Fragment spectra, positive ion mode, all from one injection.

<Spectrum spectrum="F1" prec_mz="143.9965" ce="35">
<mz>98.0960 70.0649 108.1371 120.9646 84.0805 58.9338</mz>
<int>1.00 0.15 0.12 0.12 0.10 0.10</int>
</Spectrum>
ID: No confident match or formula. The spectrum may be mixed. Eluted at 8.6 min.

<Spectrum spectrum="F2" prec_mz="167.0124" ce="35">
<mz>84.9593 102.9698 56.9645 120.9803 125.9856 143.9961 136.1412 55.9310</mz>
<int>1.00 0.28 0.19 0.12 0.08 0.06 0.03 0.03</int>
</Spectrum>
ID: Likely inorganic or metal-containing ion. The spectrum may be mixed. Eluted at 8.6 min.

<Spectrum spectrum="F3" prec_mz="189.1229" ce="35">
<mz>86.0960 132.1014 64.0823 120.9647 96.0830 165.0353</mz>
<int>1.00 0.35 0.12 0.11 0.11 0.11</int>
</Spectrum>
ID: Tentatively Gly-Leu, CC(C)CC(NC(=O)CN)C(=O)O or a related isomer (C8H16N2O3, [M+H]+). Likely class: Carboxylic acids and derivatives. Eluted at 8.7 min.
Ranked candidates for C8H16N2O3 [M+H]+: 56% Gly-Leu, CC(C)CC(NC(=O)CN)C(=O)O | 21% Gly-Ile, CCC(C)C(NC(=O)CN)C(=O)O | 23% none of these
Fragment ions: 86.0960 C5H12N+ | 132.1014 C6H14NO2+ (loss of C2H3NO)

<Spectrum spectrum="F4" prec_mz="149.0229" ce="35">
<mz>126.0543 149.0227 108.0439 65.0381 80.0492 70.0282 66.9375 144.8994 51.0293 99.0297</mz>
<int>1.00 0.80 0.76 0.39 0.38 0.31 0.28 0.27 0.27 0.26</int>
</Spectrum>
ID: Best ion formula, uncertain: C8H5O3+. The call may need more than this one scan. Some main peaks are unassigned, so the spectrum may be mixed. The spectrum may be mixed. Eluted at 8.7 min.

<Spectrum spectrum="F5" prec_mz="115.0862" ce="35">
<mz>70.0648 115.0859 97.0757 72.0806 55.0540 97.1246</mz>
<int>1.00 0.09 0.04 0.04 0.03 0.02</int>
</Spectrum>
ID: Ion C5H11N2O+, likely [M+H]+ of C5H10N2O; structure open. Likely class: Carboxylic acids and derivatives. Eluted at 8.7 min.
Ranked candidates: 28% 3-aminopiperidin-2-one, NC1CCCNC1=O as [M+H]+ | 18% Ornithine, NCCCC(N)C(=O)O as [M+H-H2O]+ | 54% none of these
Fragment ions: 70.0648 C4H8N+ (loss of CH3NO) | 72.0806 C4H10N+ (loss of HNCO) | 97.0757 C5H9N2+ (loss of H2O) | 115.0859 C5H11N2O+ precursor

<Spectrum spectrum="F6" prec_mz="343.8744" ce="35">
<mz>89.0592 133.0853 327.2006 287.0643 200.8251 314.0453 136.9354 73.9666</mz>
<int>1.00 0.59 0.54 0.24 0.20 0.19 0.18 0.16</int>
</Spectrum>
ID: Not annotated. The spectrum may be mixed. Eluted at 8.7 min.

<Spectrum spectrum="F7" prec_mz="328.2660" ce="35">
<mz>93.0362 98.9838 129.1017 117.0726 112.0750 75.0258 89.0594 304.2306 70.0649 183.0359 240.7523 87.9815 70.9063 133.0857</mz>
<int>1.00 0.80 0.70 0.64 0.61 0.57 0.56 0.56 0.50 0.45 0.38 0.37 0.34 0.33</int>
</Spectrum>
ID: Best ion formula, uncertain: C19H38NOS+. Another ion of the same compound would help confirm this. Some main peaks are unassigned, so the spectrum may be mixed. The spectrum may be mixed. Eluted at 8.8 min.

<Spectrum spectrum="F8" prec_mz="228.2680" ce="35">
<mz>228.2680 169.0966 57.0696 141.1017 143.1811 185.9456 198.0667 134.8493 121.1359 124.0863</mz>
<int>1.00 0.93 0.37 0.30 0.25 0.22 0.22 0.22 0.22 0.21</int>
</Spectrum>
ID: Best ion formula, uncertain: C15H34N+. Some main peaks are unassigned, so the spectrum may be mixed. The spectrum may be mixed. Eluted at 8.9 min.

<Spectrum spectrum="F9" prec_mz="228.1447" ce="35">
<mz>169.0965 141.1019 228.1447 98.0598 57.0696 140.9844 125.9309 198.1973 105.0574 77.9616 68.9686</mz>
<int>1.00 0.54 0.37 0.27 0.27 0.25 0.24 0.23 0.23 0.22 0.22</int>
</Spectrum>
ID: Ion C9H18N5O2+, likely [M+H]+ of C9H17N5O2; structure open. Likely class: Carboxylic acids and derivatives. This scan alone may not settle the call. The spectrum may be mixed. Eluted at 8.9 min.
Ranked candidates for C9H17N5O2 [M+H]+: 14% CC1NC(=O)C(CCCNC(=N)N)NC1=O (in silico) | 86% none of these
Fragment ions: 57.0696 C4H9+ | 98.0598 C5H8NO+ | 105.0574 C7H7N+• | 141.1019 C7H13N2O+ (loss of C2H5N3O) | 169.0965 C8H13N2O2+ (loss of CH5N3) | 228.1447 C9H18N5O2+ precursor

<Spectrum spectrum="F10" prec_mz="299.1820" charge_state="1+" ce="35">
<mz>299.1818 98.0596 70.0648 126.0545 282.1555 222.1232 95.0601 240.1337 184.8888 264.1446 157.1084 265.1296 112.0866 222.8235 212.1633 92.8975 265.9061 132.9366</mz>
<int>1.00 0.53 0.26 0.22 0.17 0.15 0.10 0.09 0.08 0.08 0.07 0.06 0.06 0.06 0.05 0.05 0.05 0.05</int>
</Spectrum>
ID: Ion C12H23N6O3+, likely [M+H]+ of C12H22N6O3; structure open. Likely class: Carboxylic acids and derivatives. Eluted at 8.9 min.
Ranked candidates for C12H22N6O3 [M+H]+: 9% NC(=O)C(CCCN=C(N)N)NC(=O)CN1CCCC1=O (in silico) | 5% NC(=O)C(CCCN=C(N)N)NC(=O)C1CCCN1C=O (in silico) | 86% none of these
Fragment ions: 70.0648 C4H8N+ | 95.0601 C5H7N2+ | 98.0596 C5H8NO+ | 112.0866 C5H10N3+ | 126.0545 C6H8NO2+ | 157.1084 C6H13N4O+ | 222.1232 C11H16N3O2+ (loss of CH7N3O) | 240.1337 C11H18N3O3+ (loss of CH5N3) | 264.1446 C12H18N5O2+ (loss of H2O + NH3) | 282.1555 C12H20N5O3+ (loss of NH3) | 299.1818 C12H23N6O3+ precursor

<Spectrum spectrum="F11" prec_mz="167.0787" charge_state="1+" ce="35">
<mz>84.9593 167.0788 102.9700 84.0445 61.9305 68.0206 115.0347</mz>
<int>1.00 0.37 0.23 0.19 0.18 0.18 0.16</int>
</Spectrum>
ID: Likely inorganic or metal-containing ion. This scan alone may not settle the call. Eluted at 9.0 min.

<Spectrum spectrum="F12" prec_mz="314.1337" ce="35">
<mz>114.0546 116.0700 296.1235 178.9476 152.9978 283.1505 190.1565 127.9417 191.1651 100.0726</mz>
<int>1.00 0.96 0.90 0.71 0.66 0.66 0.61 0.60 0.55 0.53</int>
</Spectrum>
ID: Best ion formula, uncertain: C13H20N3O6+. This scan alone may not settle the call. Eluted at 9.1 min.

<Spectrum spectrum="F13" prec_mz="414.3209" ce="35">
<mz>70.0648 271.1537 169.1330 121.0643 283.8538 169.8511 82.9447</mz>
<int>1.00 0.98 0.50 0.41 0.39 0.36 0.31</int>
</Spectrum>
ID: Best ion formula, uncertain: C23H44NO5+. This scan alone may not settle the call. The spectrum may be mixed. Eluted at 9.1 min.
Fragment ions: 70.0648 C4H8N+ | 121.0643 C8H9O+ | 271.1537 C14H23O5+

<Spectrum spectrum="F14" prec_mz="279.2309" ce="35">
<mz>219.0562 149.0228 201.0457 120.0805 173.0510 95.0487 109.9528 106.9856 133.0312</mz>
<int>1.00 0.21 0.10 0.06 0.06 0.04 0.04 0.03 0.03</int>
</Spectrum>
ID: Composition C18H31O2+; not identified further. Another ion of the same compound would help confirm this. The spectrum may be mixed. Eluted at 9.1 min.

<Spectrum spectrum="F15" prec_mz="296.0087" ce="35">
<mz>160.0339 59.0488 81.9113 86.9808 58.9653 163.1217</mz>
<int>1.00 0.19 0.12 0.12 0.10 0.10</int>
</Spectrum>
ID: Unknown. Eluted at 9.2 min.

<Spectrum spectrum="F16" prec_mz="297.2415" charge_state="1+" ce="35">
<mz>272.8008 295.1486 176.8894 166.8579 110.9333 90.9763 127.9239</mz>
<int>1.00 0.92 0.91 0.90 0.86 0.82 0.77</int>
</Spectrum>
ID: Composition C18H33O3+; not identified further. This scan alone may not settle the call. Some main peaks are unassigned, so the spectrum may be mixed. Eluted at 9.2 min.

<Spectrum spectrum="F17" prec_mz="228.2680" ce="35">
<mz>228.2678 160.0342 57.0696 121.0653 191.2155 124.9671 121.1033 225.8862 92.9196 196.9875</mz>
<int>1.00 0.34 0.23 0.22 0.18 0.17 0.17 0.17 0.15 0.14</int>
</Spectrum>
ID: Best ion formula, uncertain: C15H34N+. Some main peaks are unassigned, so the spectrum may be mixed. Eluted at 9.2 min.

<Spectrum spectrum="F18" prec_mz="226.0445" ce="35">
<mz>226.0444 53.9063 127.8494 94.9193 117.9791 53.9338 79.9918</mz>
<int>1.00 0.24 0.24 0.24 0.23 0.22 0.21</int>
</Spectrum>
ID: Likely inorganic or metal-containing ion. Eluted at 9.3 min.

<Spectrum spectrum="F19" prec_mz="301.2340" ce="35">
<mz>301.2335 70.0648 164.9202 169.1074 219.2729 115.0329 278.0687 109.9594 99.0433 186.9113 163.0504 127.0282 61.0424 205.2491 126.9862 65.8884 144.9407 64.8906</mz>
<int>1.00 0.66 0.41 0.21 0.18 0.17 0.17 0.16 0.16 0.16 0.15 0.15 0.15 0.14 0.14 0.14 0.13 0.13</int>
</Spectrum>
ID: Composition C13H29N6O2+; not identified further. This scan alone may not settle the call. Eluted at 9.4 min.

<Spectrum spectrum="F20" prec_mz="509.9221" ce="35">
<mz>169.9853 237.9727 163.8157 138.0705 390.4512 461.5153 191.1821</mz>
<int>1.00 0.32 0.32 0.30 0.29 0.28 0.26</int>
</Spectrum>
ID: Likely inorganic or metal-containing ion. Eluted at 9.5 min.

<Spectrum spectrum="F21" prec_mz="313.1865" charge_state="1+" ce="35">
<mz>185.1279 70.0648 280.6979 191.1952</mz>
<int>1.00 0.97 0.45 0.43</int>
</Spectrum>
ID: Ion C14H25N4O4+, likely [M+H]+ of C14H24N4O4; structure open. This scan alone may not settle the call. Eluted at 9.5 min.
Ranked candidates for C14H24N4O4 [M+H]+: 13% CC(N)C(=O)NCC(=O)N1CCCC1C(=O)N1CCOCC1 (in silico) | 87% none of these
Fragment ions: 70.0648 C4H8N+ | 185.1279 C9H17N2O2+

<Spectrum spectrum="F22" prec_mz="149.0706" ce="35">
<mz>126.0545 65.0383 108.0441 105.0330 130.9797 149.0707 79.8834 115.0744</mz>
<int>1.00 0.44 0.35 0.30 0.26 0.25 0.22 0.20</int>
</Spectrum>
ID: Best ion formula, uncertain: C8H9N2O+. The spectrum may be mixed. Eluted at 10.0 min.

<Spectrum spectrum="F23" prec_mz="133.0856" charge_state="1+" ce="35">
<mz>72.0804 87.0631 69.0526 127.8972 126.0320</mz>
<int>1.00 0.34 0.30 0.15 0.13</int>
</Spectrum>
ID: Composition C6H13O3+; not identified further. Some main peaks are unassigned, so the spectrum may be mixed. Eluted at 10.1 min.

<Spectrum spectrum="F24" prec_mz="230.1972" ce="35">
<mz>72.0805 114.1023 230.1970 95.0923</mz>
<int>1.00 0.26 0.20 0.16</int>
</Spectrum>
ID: Best ion formula, uncertain: C10H24N5O+. Eluted at 10.2 min.
Fragment ions: 72.0805 C4H10N+ | 114.1023 C5H12N3+ | 230.1970 C10H24N5O+ precursor

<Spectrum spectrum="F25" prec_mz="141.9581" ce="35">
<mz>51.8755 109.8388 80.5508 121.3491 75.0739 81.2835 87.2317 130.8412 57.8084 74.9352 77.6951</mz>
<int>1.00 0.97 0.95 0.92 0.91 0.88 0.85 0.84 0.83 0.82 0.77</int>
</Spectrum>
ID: Likely inorganic or metal-containing ion. This scan alone may not settle the call. Eluted at 10.2 min.

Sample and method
Organism or sample type: Homo sapiens
Acquired on: Obitrap ID-X Tribrid
Sample: method: HILIC, positive ESI, metabolomics; decomposition stage: Fresh; material: tibial bone; time: 2-10 days (fresh, pre-placement); clinical group: deceased body donor
Study: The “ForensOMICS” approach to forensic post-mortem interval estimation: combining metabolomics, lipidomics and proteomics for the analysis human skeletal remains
